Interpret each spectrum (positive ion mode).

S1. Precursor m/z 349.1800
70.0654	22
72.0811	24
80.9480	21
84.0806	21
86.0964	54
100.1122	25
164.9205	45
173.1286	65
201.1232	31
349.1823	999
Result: Tentative composition C14H26N3O7+. What was isolated is the M+1 isotope of that ion. RT 0.5 min.

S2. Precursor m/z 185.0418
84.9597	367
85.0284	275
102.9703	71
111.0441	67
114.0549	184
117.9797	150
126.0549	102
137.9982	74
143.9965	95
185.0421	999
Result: By mass alone: 85.0284 C4H5O2+. RT 0.8 min.

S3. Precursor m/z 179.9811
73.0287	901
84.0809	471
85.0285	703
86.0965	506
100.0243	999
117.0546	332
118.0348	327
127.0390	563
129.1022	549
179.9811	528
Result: Precursor loses SO3 to 100.0243. RT 0.7 min.

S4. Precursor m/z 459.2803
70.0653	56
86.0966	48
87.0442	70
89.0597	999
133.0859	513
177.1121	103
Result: [M+H]+ of C20H42O11; best candidate, uncertain: decaethylene glycol, OCCOCCOCCOCCOCCOCCOCCOCCOCCOCCO. Class: Organooxygen compounds. RT 0.7 min.
Candidates for C20H42O11 [M+H]+, with the chance of each: decaethylene glycol, OCCOCCOCCOCCOCCOCCOCCOCCOCCOCCO: 0.67; other: 0.33
Assigned peaks: 87.0442 C4H7O2+; 89.0597 C4H9O2+; 177.1121 C8H17O4+

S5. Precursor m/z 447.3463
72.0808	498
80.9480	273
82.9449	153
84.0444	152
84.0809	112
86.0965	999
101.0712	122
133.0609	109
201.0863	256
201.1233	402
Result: By mass alone: 101.0712 C4H9N2O+, 86.0965 C5H12N+, 84.0809 C5H10N+, 84.0444 C4H6NO+, 72.0808 C4H10N+. RT 1.1 min.

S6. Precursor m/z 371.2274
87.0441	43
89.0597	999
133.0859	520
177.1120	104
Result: [M+H]+ of C16H34O9, probably Octaethylene glycol, OCCOCCOCCOCCOCCOCCOCCOCCO. Class: Organooxygen compounds. RT 0.6 min.
Candidates for C16H34O9 [M+H]+, with the chance of each: Octaethylene glycol, OCCOCCOCCOCCOCCOCCOCCOCCO: 0.73; other: 0.27
Assigned peaks: 87.0441 C4H7O2+; 89.0597 C4H9O2+ (piece *CCOCCO); 177.1120 C8H17O4+ (piece *CCOCCOCCOCCO)

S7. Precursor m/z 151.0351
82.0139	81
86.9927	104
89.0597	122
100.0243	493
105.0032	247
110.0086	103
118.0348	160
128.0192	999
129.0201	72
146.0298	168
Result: Likely magnesium adduct ion: MgC5H7N2O2+. RT 0.9 min.

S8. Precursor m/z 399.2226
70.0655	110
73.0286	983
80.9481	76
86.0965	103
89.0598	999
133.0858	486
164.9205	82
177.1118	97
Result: By mass alone: 89.0598 C4H9O2+, 86.0965 C5H12N+, 73.0286 C3H5O2+, 70.0655 C4H8N+. RT 1.1 min.

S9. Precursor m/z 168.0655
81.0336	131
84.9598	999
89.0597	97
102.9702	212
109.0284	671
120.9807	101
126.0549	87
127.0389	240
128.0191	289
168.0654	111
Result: Ion formula C8H10NO3+; adduct and structure open. Much of the strong signal is not assigned to this ion. RT 1.1 min.

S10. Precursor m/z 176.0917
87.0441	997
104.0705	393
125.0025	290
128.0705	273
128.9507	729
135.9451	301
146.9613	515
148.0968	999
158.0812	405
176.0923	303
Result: Tentative composition C7H14NO4+. RT 0.9 min.
Assigned peaks: 87.0441 C4H7O2+; 104.0705 C4H10NO2+; 128.0705 C6H10NO2+; 148.0968 C6H14NO3+; 158.0812 C7H12NO3+; 176.0923 C7H14NO4+ (precursor)

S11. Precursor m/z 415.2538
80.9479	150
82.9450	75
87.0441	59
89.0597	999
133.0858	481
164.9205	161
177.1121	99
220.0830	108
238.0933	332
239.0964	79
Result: [M+H]+ of C18H38O10, probably Nonaethylene glycol, OCCOCCOCCOCCOCCOCCOCCOCCOCCO. This scan alone may not settle the call. RT 0.4 min.
Candidates for C18H38O10 [M+H]+, with the chance of each: Nonaethylene glycol, OCCOCCOCCOCCOCCOCCOCCOCCOCCO: 0.86; other: 0.14
Assigned peaks: 87.0441 C4H7O2+; 89.0597 C4H9O2+ (piece *CCOCCO); 177.1121 C8H17O4+ (piece *CCOCCOCCOCCO)

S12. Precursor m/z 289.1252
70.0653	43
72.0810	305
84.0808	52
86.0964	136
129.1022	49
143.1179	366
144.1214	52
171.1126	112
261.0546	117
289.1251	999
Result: By mass alone: 143.1179 C7H15N2O+, 129.1022 C6H13N2O+, 86.0964 C5H12N+, 84.0808 C5H10N+, 72.0810 C4H10N+, 70.0653 C4H8N+. Candidate ion formulas, none certain: C9H17N6O5+ (79% of fragment height). RT 0.9 min.

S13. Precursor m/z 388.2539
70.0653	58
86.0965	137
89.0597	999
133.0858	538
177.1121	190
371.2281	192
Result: [M+NH4]+ of C16H34O9, probably Octaethylene glycol, OCCOCCOCCOCCOCCOCCOCCOCCO. Class: Organooxygen compounds. RT 0.9 min.
Candidates for C16H34O9 [M+NH4]+, with the chance of each: Octaethylene glycol, OCCOCCOCCOCCOCCOCCOCCOCCO: 0.90; other: 0.10
Assigned peaks: 89.0597 C4H9O2+ (piece *CCOCCO); 177.1121 C8H17O4+ (piece *CCOCCOCCOCCO); 371.2281 C16H35O9+

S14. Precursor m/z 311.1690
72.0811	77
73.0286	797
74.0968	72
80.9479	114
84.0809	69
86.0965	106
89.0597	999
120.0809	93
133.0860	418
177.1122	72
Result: By mass alone: 89.0597 C4H9O2+, 86.0965 C5H12N+, 84.0809 C5H10N+, 74.0968 C4H12N+, 73.0286 C3H5O2+, 72.0811 C4H10N+. RT 0.9 min.

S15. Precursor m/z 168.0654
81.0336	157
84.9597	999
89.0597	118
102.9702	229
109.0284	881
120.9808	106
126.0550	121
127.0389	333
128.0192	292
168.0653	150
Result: Ion formula C8H10NO3+; adduct and structure open. RT 0.8 min.

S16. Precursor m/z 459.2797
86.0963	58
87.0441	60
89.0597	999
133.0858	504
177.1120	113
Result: [M+H]+ of C20H42O11; best candidate, uncertain: decaethylene glycol, OCCOCCOCCOCCOCCOCCOCCOCCOCCOCCO. RT 0.9 min.
Candidates for C20H42O11 [M+H]+, with the chance of each: decaethylene glycol, OCCOCCOCCOCCOCCOCCOCCOCCOCCOCCO: 0.67; other: 0.33
Assigned peaks: 87.0441 C4H7O2+; 89.0597 C4H9O2+; 177.1120 C8H17O4+

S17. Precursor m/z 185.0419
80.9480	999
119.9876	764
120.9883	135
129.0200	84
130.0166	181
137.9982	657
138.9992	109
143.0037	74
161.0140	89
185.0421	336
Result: Tentative composition C6H10NaO5+. This scan alone may not settle the call. Much of the strong signal is not assigned to this ion. RT 0.3 min.

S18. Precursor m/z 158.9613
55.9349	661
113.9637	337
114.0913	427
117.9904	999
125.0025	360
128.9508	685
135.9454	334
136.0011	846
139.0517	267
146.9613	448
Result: Likely inorganic or metal-containing ion. RT 1.0 min.

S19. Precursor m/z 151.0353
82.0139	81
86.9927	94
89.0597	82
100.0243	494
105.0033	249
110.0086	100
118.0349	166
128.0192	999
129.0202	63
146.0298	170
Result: Likely magnesium adduct ion: MgC5H7N2O2+. RT 0.6 min.

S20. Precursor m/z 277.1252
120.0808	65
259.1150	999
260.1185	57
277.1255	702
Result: Tentative composition C10H22NaO7+. Another ion of the same compound would help confirm this. RT 0.9 min.
Assigned peaks: 259.1150 C10H20NaO6+; 277.1255 C10H22NaO7+ (precursor)

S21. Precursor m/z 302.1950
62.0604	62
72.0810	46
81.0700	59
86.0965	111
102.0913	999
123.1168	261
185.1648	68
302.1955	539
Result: Ion C15H28NO5+, likely [M+H]+ of C15H27NO5; structure open. RT 0.7 min.
Candidates for C15H27NO5 [M+H]+, with the chance of each: CC1(C)CC(OC(=O)CCC(=O)O)CC(C)(C)N1CCO: 0.18; CCON1C(C)(C)CC(OC(=O)CCC(=O)O)CC1(C)C: 0.05; other: 0.77
Assigned peaks: 62.0604 C2H8NO+; 72.0810 C4H10N+; 81.0700 C6H9+; 86.0965 C5H12N+; 102.0913 C5H12NO+; 123.1168 C9H15+; 302.1955 C15H28NO5+ (precursor)

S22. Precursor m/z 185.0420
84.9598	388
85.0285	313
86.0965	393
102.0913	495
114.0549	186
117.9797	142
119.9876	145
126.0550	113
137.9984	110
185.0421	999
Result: By mass alone: 85.0285 C4H5O2+. RT 0.6 min.

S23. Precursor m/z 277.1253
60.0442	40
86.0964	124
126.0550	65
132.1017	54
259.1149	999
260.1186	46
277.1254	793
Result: Precursor loses H2O to 259.1149. By mass alone: 126.0550 C6H8NO2+, 86.0964 C5H12N+. RT 0.7 min.

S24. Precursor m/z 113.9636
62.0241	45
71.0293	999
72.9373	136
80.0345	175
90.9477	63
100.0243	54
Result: Likely iron adduct ion: FeC2H4NO+. This scan alone may not settle the call. RT 0.8 min.

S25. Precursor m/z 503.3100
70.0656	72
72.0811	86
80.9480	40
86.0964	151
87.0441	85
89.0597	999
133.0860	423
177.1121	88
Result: By mass alone: 89.0597 C4H9O2+, 87.0441 C4H7O2+, 86.0964 C5H12N+, 72.0811 C4H10N+, 70.0656 C4H8N+. Candidate ion formulas, none certain: C28H43N2O6+ (80% of fragment height). RT 1.0 min.

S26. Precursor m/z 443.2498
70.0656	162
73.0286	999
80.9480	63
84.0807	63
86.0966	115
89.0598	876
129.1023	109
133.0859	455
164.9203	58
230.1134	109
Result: By mass alone: 129.1023 C6H13N2O+, 89.0598 C4H9O2+, 86.0966 C5H12N+, 84.0807 C5H10N+, 73.0286 C3H5O2+, 70.0656 C4H8N+. Candidate ion formulas, none certain: C20H35N4O7+ (82% of fragment height). RT 1.1 min.

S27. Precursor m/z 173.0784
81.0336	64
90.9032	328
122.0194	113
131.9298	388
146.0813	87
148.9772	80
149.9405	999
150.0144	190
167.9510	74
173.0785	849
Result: Tentative composition C6H14NaO4+. Much of the strong signal is not assigned to this ion. RT 1.1 min.

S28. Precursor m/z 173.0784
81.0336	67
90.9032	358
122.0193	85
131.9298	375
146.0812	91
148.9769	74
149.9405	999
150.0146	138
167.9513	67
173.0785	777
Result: Tentative composition C6H14NaO4+. Much of the strong signal is not assigned to this ion. RT 0.7 min.

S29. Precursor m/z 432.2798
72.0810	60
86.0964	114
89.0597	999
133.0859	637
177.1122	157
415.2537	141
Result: [M+NH4]+ of C18H38O10, probably Nonaethylene glycol, OCCOCCOCCOCCOCCOCCOCCOCCOCCO. Class: Organooxygen compounds. RT 0.8 min.
Candidates for C18H38O10 [M+NH4]+, with the chance of each: Nonaethylene glycol, OCCOCCOCCOCCOCCOCCOCCOCCOCCO: 0.87; other: 0.13
Assigned peaks: 89.0597 C4H9O2+ (piece *CCOCCO); 177.1122 C8H17O4+ (piece *CCOCCOCCOCCO); 415.2537 C18H39O10+

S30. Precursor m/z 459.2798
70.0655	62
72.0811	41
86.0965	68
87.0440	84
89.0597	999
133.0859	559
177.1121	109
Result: [M+H]+ of C20H42O11; best candidate, uncertain: decaethylene glycol, OCCOCCOCCOCCOCCOCCOCCOCCOCCOCCO. Class: Organooxygen compounds. RT 1.0 min.
Candidates for C20H42O11 [M+H]+, with the chance of each: decaethylene glycol, OCCOCCOCCOCCOCCOCCOCCOCCOCCOCCO: 0.66; other: 0.34
Assigned peaks: 87.0440 C4H7O2+; 89.0597 C4H9O2+; 177.1121 C8H17O4+

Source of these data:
Source given for the study: environmental samples
MS platform: Q Exactive
Preparation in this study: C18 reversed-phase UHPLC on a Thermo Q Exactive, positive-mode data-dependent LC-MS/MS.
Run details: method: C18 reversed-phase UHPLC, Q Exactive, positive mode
Study: EMP 500 Metabolomics
